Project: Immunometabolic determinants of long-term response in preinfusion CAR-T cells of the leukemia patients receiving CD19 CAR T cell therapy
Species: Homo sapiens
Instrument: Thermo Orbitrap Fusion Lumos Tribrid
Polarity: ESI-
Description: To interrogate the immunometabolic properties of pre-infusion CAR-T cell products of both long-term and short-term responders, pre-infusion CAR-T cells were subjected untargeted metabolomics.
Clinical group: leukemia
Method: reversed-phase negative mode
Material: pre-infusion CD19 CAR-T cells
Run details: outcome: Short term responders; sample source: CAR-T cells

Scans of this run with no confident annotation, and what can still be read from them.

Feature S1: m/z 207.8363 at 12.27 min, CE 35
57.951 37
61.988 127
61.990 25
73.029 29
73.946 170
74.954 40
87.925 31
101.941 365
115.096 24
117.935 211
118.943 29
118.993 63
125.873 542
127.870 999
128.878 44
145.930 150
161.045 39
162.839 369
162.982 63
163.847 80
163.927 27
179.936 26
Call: Likely inorganic or metal-containing ion. The spectrum may be mixed.

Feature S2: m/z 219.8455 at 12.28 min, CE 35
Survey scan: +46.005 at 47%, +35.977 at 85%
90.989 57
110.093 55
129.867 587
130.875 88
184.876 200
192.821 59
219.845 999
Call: Likely inorganic or metal-containing ion.

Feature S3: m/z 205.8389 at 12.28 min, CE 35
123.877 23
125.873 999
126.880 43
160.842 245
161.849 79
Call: Likely inorganic or metal-containing ion.
